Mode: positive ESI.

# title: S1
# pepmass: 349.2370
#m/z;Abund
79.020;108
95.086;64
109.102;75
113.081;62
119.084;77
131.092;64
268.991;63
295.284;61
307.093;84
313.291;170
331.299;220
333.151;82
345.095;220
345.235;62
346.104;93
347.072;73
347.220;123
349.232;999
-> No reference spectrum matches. No confident formula. Low-mass fragments fit 109.102 C8H13+, 95.086 C7H11+. Retention 10.7 min.

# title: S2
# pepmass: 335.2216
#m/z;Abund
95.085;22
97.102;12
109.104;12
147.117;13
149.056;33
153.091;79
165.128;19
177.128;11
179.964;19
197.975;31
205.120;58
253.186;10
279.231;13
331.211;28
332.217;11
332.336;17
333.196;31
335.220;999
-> Best ion formula, uncertain: C18H32NaO4+. Retention 10.4 min.

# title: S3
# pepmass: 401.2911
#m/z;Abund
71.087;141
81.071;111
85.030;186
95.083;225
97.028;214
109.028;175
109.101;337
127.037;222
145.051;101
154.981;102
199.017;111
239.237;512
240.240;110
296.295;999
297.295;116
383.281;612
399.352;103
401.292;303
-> Best ion formula, uncertain: C22H41O6+. This scan alone may not settle the call. Retention 11.0 min.

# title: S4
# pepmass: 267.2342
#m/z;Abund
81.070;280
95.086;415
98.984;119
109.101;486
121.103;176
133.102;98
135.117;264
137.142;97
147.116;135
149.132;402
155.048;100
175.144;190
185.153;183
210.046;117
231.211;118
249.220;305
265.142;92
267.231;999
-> Composition C17H31O2+; not identified further. This scan alone may not settle the call. Retention 10.6 min.

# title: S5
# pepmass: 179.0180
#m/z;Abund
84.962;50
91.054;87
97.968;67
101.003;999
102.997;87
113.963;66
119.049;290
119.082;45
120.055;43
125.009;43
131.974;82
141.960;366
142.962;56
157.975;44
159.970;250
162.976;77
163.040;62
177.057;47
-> Composition C4H12NaO2S2+; not identified further. This scan alone may not settle the call. Retention 11.0 min.
Fragment ions: 101.003: C2H6NaOS+ (C2H6OS lost); 125.009: C3H9OS2+ (CH3NaO lost)

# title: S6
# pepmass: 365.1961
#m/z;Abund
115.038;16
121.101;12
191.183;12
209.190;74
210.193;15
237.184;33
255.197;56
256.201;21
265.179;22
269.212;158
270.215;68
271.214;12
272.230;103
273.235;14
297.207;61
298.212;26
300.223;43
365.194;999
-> Best ion formula, uncertain: C18H30NaO6+. This ion alone may not settle the call. Retention 10.9 min.
Fragment ions: 115.038: C5H7O3+; 121.101: C9H13+; 209.190: C14H25O+; 237.184: C15H25O2+; 255.197: C15H27O3+; 269.212: C16H29O3+ (C2HNaO3 lost); 297.207: C17H29O4+ (CHNaO2 lost); 365.194: precursor

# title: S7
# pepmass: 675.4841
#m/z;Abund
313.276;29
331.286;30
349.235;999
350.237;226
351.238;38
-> Best ion formula, uncertain: C38H68NaO8+. Retention 10.7 min.
Fragment ions: 349.235: C19H34NaO4+

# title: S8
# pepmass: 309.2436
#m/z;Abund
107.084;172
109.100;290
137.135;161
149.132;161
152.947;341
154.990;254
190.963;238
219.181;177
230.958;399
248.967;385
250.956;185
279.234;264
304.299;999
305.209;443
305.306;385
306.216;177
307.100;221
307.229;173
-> Composition C19H33O3+; not identified further. This scan alone may not settle the call. Much of the strong signal is not assigned to this ion. Retention 10.7 min.

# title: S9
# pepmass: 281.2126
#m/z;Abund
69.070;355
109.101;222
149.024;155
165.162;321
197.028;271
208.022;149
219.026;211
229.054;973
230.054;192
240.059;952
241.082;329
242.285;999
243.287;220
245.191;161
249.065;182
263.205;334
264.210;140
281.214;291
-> Best ion formula, uncertain: C17H29O3+. Much of the strong signal is not assigned to this ion. Retention 11.1 min.

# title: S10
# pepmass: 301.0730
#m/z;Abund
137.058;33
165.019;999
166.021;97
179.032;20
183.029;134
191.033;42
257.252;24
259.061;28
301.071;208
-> Best ion formula, uncertain: C16H13O6+. This scan alone may not settle the call. Retention 11.1 min.
Fragment ions: 165.019: C8H5O4+; 183.029: C8H7O5+; 301.071: precursor

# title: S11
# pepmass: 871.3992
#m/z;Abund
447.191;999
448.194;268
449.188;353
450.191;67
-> Best ion formula, uncertain: C46H66Cl2NaO10+. Retention 10.8 min.

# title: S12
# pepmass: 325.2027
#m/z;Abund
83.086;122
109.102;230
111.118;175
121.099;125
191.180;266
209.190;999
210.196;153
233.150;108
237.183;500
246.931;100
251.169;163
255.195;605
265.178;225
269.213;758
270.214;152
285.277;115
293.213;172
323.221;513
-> Composition C18H29O5+; not identified further. Retention 10.9 min.

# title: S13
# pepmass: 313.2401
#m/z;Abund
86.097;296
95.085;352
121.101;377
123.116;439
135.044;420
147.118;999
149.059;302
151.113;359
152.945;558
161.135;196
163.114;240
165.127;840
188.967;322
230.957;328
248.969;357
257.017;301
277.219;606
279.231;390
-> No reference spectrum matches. No confident formula. Low-mass fragments fit 151.113 C10H15O+, 121.101 C9H13+, 95.085 C7H11+, 86.097 C5H12N+. Retention 10.5 min.

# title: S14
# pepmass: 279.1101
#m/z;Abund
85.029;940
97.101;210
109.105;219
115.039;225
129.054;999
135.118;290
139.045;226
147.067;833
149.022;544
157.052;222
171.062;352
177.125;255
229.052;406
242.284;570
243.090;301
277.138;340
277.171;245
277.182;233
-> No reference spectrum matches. No confident formula. Losses from the precursor: C5H8O4 to 147.067. Low-mass fragments fit 115.039 C5H7O3+, 97.101 C7H13+, 85.029 C4H5O2+. Retention 11.0 min.

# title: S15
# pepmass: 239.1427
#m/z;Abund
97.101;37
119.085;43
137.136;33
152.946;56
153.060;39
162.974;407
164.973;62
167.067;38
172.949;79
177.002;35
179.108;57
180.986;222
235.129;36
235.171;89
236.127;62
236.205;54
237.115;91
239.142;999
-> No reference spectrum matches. No confident formula. Retention 11.0 min.

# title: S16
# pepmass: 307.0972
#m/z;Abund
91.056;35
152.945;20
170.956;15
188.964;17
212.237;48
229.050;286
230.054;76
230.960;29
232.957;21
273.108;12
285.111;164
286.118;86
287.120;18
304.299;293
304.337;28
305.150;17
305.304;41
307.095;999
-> Composition C17H16NaO4+; not identified further. This ion alone may not settle the call. Retention 10.5 min.

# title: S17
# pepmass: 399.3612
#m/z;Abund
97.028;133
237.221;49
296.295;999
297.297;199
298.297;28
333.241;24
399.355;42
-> Likely pendecamaine, CCCCCCCCCCCCCCCC(=O)NCCC[N+](C)(C)CC(=O)[O-] or a close isomer (C23H46N2O3, [M+H]+). Likely class: Carboxylic acids and derivatives. Retention 10.9 min.
Ranked candidates for C23H46N2O3 [M+H]+: pendecamaine, CCCCCCCCCCCCCCCC(=O)NCCC[N+](C)(C)CC(=O)[O-] 0.79; none of these 0.21
Fragment ions: 97.028: C5H5O2+; 237.221: C16H29O+; 296.295: C19H38NO+; 399.355: precursor

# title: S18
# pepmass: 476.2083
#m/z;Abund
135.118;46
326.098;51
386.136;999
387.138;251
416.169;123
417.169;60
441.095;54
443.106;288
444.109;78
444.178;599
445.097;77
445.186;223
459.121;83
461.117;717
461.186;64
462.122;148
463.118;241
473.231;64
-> Best ion formula, uncertain: C26H31NNaO6+. Retention 10.7 min.
Fragment ions: 386.136: C22H21NNaO4+ (C4H10O2 lost); 444.178: C25H27NNaO5+ (CH4O lost); 445.186: C25H28NNaO5+•

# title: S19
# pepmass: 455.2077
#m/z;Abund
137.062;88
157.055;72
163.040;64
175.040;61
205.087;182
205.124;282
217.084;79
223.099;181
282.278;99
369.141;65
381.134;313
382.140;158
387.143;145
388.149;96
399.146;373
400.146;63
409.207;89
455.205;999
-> Best ion formula, uncertain: C24H32NaO7+. Retention 10.5 min.

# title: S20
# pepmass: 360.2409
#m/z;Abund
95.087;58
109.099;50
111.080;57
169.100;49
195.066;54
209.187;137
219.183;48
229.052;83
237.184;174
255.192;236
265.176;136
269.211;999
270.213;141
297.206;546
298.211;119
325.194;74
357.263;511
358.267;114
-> Best ion formula, uncertain: C18H34NO6+. This scan alone may not settle the call. Retention 10.9 min.

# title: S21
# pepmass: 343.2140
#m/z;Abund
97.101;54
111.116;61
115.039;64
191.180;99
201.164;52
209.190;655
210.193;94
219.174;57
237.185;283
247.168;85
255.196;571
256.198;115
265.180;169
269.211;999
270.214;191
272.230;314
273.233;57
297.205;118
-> [M+H]+ of C18H30O6; a weak lead is 2-(1-carboxydodecyl)-5-oxooxolane-2-carboxylic acid, CCCCCCCCCCCC(C(=O)O)C1(C(=O)O)CCC(=O)O1 or something close to it. Retention 10.9 min.
Ranked candidates for C18H30O6 [M+H]+: 2-(2-methoxycarbonyl-5-oxooxolan-2-yl)dodecanoic acid, CCCCCCCCCCC(C(=O)O)C1(C(=O)OC)CCC(=O)O1 0.14; CCCCCCCCCCC(C(=O)OC)C1(C(=O)O)CCC(=O)O1 (in silico) 0.07; 2-(1-carboxydodecyl)-5-oxooxolane-2-carboxylic acid, CCCCCCCCCCCC(C(=O)O)C1(C(=O)O)CCC(=O)O1 0.06; none of these 0.73
Fragment ions: 97.101: C7H13+; 111.116: C8H15+; 115.039: C5H7O3+; 191.180: C14H23+; 201.164: C15H21+; 209.190: C14H25O+; 219.174: C15H23O+; 237.185: C15H25O2+; 247.168: C16H23O2+ (C2H8O4 lost); 255.196: C15H27O3+ (C3H4O3 lost); 265.180: C16H25O3+ (C2H6O3 lost); 269.211: C16H29O3+ (C2H2O3 lost)

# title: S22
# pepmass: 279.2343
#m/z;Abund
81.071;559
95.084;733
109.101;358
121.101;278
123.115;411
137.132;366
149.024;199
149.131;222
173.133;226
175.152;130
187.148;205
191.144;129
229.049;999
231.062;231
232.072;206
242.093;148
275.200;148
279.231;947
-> Composition C18H31O2+; not identified further. Retention 10.7 min.

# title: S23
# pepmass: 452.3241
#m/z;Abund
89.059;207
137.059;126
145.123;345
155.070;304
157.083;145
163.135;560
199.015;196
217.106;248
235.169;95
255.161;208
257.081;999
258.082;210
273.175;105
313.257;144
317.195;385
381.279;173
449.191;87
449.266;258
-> Best ion formula, uncertain: C22H46NO8+. This scan alone may not settle the call. Much of the strong signal is not assigned to this ion. Retention 11.0 min.

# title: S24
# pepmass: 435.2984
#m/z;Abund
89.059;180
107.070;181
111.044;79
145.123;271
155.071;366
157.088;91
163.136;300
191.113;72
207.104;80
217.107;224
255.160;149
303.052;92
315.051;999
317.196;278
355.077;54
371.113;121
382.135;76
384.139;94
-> Composition C22H43O8+; not identified further. Much of the strong signal is not assigned to this ion. Retention 11.1 min.

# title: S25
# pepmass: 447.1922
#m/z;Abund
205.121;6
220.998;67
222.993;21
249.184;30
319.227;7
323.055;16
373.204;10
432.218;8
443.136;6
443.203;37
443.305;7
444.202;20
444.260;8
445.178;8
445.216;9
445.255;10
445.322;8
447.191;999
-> Composition C23H33ClNaO5+; not identified further. This scan alone may not settle the call. Retention 10.8 min.

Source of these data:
Mass spectrometer: Maxis II HD Bruker q-TOF
Study design: A spectral library dataset of NIH natural products plate 15 acquired with different MS/MS precursor filtering (isolation) windows from 0.5 to 10 Da. The design tests how window width affects acquisition; blanks are included.
Preparation in this study: Natural product library plate 15 injected at 5 or 10 uL; Bruker Maxis II HD q-TOF, data-dependent MS/MS with varied filtering windows.
Run details: method: filtering window 10 Da; material: NIH natural products library plate 15
Project: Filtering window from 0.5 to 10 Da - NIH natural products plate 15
